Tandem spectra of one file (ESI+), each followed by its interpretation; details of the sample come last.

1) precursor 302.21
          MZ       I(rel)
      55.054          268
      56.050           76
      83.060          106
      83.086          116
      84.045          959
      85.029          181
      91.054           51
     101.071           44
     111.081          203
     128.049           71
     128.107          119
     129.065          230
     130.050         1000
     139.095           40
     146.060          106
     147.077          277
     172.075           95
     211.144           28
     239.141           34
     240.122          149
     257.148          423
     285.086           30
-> Fragments with one fitting formula: 128.107 C7H14NO+, 128.049 C9H6N+, 91.054 C7H7+, 85.029 C4H5O2+, 84.045 C4H6NO+, 83.086 C6H11+, 83.060 C4H7N2+, 56.050 C3H6N+, 55.054 C4H7+. Eluted at 4.4 min.

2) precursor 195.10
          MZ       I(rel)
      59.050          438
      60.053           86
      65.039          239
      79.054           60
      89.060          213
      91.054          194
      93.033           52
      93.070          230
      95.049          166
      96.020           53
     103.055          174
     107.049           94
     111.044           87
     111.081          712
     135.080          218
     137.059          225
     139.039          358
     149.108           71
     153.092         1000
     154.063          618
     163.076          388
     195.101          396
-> Fragments with one fitting formula: 149.108 C9H13N2+, 139.039 C7H7O3+, 111.081 C7H11O+, 111.044 C6H7O2+, 107.049 C7H7O+, 103.055 C8H7+, 93.070 C7H9+, 93.033 C6H5O+, 91.054 C7H7+, 89.060 C4H9O2+, 79.054 C6H7+, 65.039 C5H5+, 59.050 C3H7O+. Eluted at 4.4 min.

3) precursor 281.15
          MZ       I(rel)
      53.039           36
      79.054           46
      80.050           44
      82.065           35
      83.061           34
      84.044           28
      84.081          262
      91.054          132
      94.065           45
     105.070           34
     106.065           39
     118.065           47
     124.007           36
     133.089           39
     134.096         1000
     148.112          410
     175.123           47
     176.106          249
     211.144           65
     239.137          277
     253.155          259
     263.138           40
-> Fragments with one fitting formula: 148.112 C10H14N+, 134.096 C9H12N+, 91.054 C7H7+, 84.081 C5H10N+. Eluted at 4.4 min.

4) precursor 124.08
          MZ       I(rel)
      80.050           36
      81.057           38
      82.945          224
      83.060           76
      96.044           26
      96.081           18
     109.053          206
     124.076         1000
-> Unknown. Eluted at 4.4 min.

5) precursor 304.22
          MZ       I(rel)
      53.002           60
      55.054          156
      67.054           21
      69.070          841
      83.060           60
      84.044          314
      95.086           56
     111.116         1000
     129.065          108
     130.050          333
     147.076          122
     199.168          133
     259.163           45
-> Fragments with one fitting formula: 95.086 C7H11+, 84.044 C4H6NO+, 83.060 C4H7N2+, 69.070 C5H9+, 55.054 C4H7+. Eluted at 4.4 min.

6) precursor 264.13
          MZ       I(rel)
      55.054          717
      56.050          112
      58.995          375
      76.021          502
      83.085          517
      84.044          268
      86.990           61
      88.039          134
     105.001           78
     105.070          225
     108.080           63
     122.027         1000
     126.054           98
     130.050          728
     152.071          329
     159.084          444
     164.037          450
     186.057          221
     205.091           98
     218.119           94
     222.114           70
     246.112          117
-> Fragments with one fitting formula: 130.050 C5H8NO3+, 108.080 C7H10N+, 88.039 C3H6NO2+, 84.044 C4H6NO+, 83.085 C6H11+, 56.050 C3H6N+, 55.054 C4H7+. Eluted at 4.4 min.

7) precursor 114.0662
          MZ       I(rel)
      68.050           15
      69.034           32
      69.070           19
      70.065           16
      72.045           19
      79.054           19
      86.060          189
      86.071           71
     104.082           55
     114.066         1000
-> Fragments with one fitting formula: 86.071 C3H8N3+, 86.060 C4H8NO+, 72.045 C3H6NO+, 70.065 C4H8N+, 69.070 C5H9+, 69.034 C4H5O+, 68.050 C4H6N+. Eluted at 4.4 min.

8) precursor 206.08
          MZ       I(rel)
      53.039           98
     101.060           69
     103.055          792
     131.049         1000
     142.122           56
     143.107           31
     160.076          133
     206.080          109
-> Fragments with one fitting formula: 103.055 C8H7+, 101.060 C5H9O2+, 53.039 C4H5+. Eluted at 4.5 min.

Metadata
Organism: Homo sapiens
Mass spectrometer: Q Exactive
Preparation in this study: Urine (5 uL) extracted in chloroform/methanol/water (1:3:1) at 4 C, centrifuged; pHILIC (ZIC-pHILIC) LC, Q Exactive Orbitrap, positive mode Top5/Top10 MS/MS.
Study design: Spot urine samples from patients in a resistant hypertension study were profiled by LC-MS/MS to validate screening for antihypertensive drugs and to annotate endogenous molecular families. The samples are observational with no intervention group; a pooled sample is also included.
Clinical group: resistant hypertension patients
Extract: chloroform/methanol/water (1:3:1)
Smoking: ExSmoker
Method: pHILIC, Q Exactive, positive mode MS/MS
Material: urine
Dataset: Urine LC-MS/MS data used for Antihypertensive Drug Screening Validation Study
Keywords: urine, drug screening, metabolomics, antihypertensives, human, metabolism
